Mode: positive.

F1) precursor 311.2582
81.070; I=43 <C6H9+>
93.070; I=66 <C7H9+>
95.086; I=77 <C7H11+>
107.086; I=100 <C8H11+>
109.101; I=41 <C8H13+>
121.101; I=95 <C9H13+>
131.086; I=99 <C10H11+>
133.101; I=44 <C10H13+>
135.117; I=88 <C10H15+>
145.101; I=61 <C11H13+>
149.096; I=69 <C10H13O+>
159.117; I=50 <C12H15+>
219.211; I=41 <C16H27+ (loss of C3H8O3)>
243.211; I=56 <C18H27+ (loss of CH8O3)>
Call: Likely formula C19H34O3 ([M+H]+, ion C19H35O3+). (p = 0.82). Elutes at 482 s.

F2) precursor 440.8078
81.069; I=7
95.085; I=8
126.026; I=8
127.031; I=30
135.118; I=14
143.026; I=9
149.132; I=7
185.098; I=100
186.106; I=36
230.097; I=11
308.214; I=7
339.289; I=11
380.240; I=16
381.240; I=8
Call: Fragments with one fitting formula: 149.132 C11H17+, 95.085 C7H11+, 81.069 C6H9+. Elutes at 500 s.

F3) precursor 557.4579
95.085; I=25 <C7H11+>
107.086; I=31 <C8H11+>
121.100; I=46
135.082; I=27
135.117; I=30 <C10H15+>
149.095; I=55
153.091; I=26 <C9H13O2+>
167.106; I=34 <C10H15O2+>
219.211; I=39 <C16H27+>
243.211; I=100 <C18H27+>
261.222; I=43 <C18H29O+>
279.233; I=71 <C18H31O2+>
280.234; I=28
369.338; I=50
Call: Best ion formula, uncertain: C36H61O4+. (p = 0.80). Elutes at 492 s.

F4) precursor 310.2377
79.056; I=31
81.071; I=29
91.054; I=28 <C7H7+>
93.070; I=100 <C7H9+>
107.085; I=44 <C8H11+>
117.070; I=33 <C9H9+>
119.086; I=31 <C9H11+>
131.085; I=59 <C10H11+>
133.100; I=31 <C10H13+>
145.100; I=52 <C11H13+>
149.132; I=81 <C11H17+>
159.118; I=57 <C12H15+>
229.196; I=25 <C17H25+ (loss of CH7NO3)>
275.202; I=27
Call: Best ion formula, uncertain: C18H32NO3+. (p = 0.87). Elutes at 435 s.

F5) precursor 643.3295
203.054; I=3 <C8H11O6+>
240.123; I=3
330.149; I=5
333.222; I=4 <C24H29O+>
335.220; I=11 <C18H32NaO4+>
377.203; I=8
463.208; I=6
463.267; I=55 <C24H40NaO7+>
464.273; I=11
481.278; I=57
482.284; I=8
602.029; I=4
643.331; I=100 <C30H52NaO13+ precursor>
Call: Best ion formula, uncertain: C30H52NaO13+. (p = 0.56). Elutes at 367 s.

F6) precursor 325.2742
81.071; I=42
93.070; I=69 <C7H9+>
95.086; I=70 <C7H11+>
107.085; I=97 <C8H11+>
109.102; I=47 <C8H13+>
121.101; I=100 <C9H13+>
131.086; I=93 <C10H11+>
133.101; I=49 <C10H13+>
135.117; I=88 <C10H15+>
145.101; I=66 <C11H13+>
149.096; I=71 <C10H13O+>
159.116; I=49 <C12H15+>
219.211; I=42 <C16H27+>
243.211; I=57 <C18H27+ (loss of C2H10O3)>
Call: Likely formula C20H36O3 ([M+H]+, ion C20H37O3+). (p = 0.89). Elutes at 501 s.

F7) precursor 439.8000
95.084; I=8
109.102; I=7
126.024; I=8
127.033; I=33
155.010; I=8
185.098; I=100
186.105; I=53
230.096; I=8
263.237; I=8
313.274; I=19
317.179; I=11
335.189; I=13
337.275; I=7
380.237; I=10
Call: Fragments with one fitting formula: 109.102 C8H13+. Elutes at 475 s.

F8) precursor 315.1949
105.032; I=10
119.049; I=4
119.087; I=5
133.100; I=4
141.127; I=5 <C9H17O+>
147.080; I=100 <C10H11O+>
148.084; I=6
149.058; I=16
149.094; I=13
161.093; I=5
163.112; I=8 <C11H15O+>
173.099; I=4
187.112; I=5 <C13H15O+>
209.116; I=5
Call: Best ion formula, uncertain: C20H27O3+. A better scan would help confirm this. (p = 0.87). Elutes at 339 s.

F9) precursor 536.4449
86.098; I=3
104.109; I=2
125.000; I=6 <C2H6O4P+>
184.073; I=100 <C5H15NO4P+>
185.075; I=7
309.278; I=2
397.369; I=3
518.437; I=1
536.445; I=30 <C29H63NO5P+ precursor>
Call: Best ion formula, uncertain: C29H63NO5P+. (p = 0.64). Elutes at 528 s.
Candidates for C29H62NO5P [M+H]+, with the chance of each: CCCCCCCCCCCCCCCCCCCCCC(CO)COP(=O)([O-])OCC[N+](C)(C)C (in silico): 8%; CCCCCCCCCCCCCCCCCCCCCCC(O)COP(=O)([O-])OCC[N+](C)(C)C (in silico): 6%; something else: 86%

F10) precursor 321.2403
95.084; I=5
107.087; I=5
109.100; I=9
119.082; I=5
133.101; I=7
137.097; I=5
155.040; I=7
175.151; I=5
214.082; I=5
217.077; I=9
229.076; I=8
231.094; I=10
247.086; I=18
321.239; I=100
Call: Fragments with one fitting formula: 119.082 C4H11N2O2+. Elutes at 477 s.

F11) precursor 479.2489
71.050; I=23 <C4H7O+>
85.028; I=70 <C4H5O2+>
93.070; I=14 <C7H9+>
107.086; I=38 <C8H11+>
111.043; I=13
129.055; I=77 <C6H9O3+>
135.116; I=100 <C10H15+>
136.120; I=25
145.049; I=15 <C6H9O4+>
147.065; I=57 <C6H11O4+>
153.127; I=76 <C10H17O+>
165.126; I=15
171.136; I=15
255.089; I=11
Call: Likely formula C22H38O11 ([M+H]+, ion C22H39O11+). (p = 0.71). Elutes at 240 s.

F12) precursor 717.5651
184.073; I=5
306.281; I=16
307.288; I=3
313.278; I=1
337.207; I=2
361.272; I=100 <C21H38NaO3+>
362.276; I=21
363.277; I=4
376.279; I=3
379.282; I=37 <C21H40NaO4+>
380.285; I=6
423.269; I=1
578.526; I=1
715.464; I=2
Call: Best ion formula, uncertain: C42H78NaO7+. This ion alone may not settle the call. (p = 0.79). Elutes at 521 s.

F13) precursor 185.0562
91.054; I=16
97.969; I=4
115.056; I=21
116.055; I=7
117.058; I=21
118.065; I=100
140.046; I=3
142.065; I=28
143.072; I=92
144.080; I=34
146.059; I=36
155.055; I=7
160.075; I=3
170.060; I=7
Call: Fragments with one fitting formula: 118.065 C8H8N+, 91.054 C7H7+. Elutes at 50 s.

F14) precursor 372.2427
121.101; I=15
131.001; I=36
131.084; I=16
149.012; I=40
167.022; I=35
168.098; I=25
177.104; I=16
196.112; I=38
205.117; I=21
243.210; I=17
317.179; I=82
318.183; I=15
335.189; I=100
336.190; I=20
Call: Fragments with one fitting formula: 121.101 C9H13+. Elutes at 471 s.

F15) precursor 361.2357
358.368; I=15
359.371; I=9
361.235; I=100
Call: Best ion formula, uncertain: C20H34NaO4+. This ion alone may not settle the call. Elutes at 465 s.

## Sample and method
Source given for the study: food metagenome
MS platform: maXis
Study design: Global FoodOmics survey of thousands of food and beverage samples, ethanol-extracted and profiled by untargeted LC-MS/MS. It includes a cider fermentation time series of apple juice and skin sampled over fermentation days across orchards and apple varieties.
This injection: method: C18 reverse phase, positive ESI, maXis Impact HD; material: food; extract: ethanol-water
Title: GFOP - Food - Plate1-26;28
